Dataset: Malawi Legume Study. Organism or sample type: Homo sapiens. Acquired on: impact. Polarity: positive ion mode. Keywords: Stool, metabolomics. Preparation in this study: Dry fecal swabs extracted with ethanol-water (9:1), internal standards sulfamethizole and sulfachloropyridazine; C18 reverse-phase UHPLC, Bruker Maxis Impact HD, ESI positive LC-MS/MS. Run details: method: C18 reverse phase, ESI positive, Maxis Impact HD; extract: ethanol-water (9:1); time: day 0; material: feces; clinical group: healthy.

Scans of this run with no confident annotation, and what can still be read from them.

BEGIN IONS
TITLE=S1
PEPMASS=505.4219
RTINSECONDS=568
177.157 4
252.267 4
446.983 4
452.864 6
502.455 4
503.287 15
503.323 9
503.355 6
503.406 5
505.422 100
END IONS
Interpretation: Ion formula probably C30H58NaO4+. Another ion of the same compound would help confirm this.

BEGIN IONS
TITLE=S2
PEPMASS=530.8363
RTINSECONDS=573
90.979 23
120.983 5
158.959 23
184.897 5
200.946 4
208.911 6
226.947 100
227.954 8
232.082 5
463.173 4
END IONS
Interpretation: Reads as inorganic or metal-containing ion.

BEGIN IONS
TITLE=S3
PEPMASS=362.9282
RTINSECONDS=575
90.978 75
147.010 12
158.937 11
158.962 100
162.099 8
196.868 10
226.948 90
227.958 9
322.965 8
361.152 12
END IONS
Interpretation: Reads as inorganic or metal-containing ion.

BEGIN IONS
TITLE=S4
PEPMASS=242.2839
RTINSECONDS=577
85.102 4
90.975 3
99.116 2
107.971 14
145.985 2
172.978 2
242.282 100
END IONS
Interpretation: Composition C16H36N+; not identified further.

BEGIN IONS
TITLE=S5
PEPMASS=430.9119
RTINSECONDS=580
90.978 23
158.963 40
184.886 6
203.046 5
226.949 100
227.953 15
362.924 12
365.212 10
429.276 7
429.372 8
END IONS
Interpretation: Reads as inorganic or metal-containing ion.

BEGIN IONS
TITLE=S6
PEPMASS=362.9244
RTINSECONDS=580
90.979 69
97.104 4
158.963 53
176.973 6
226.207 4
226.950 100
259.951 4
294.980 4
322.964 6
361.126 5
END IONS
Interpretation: Reads as inorganic or metal-containing ion.

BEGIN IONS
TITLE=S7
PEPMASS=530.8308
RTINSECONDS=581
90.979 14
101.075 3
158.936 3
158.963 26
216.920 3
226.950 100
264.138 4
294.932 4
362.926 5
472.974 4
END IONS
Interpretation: Reads as inorganic or metal-containing ion.

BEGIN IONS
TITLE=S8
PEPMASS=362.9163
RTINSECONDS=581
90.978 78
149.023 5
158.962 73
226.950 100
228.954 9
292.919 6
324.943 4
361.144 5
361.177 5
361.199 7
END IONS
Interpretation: Reads as inorganic or metal-containing ion.

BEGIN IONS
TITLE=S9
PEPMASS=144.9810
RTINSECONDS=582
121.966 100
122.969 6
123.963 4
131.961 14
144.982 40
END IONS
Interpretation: Reads as inorganic or metal-containing ion.

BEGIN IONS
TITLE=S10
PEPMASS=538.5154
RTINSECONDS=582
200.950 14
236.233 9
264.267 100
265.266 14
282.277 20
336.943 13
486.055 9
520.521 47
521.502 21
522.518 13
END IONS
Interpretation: Composition C34H68NO3+; not identified further. A better scan would help confirm this.

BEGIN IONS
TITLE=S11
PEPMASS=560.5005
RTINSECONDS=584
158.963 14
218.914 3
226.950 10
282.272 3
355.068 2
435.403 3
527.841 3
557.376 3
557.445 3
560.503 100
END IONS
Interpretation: Ion formula probably C36H66NO3+. A better scan would help confirm this.

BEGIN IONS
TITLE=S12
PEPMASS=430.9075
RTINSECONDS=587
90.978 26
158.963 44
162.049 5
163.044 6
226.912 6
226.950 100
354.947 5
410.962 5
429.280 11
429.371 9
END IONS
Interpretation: Reads as inorganic or metal-containing ion.

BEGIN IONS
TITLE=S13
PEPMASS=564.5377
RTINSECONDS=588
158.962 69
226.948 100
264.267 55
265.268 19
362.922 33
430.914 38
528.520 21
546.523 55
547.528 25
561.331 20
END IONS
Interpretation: Composition C36H70NO3+; not identified further. Some main peaks are unassigned, so the spectrum may be mixed.

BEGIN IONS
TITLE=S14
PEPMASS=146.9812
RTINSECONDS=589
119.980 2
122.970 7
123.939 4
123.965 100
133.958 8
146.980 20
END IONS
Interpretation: Reads as inorganic or metal-containing ion.

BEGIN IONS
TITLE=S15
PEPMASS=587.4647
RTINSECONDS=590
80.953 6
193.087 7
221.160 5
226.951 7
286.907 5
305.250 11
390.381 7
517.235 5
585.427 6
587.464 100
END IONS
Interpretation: Ion formula probably C37H63O5+. A better scan would help confirm this.
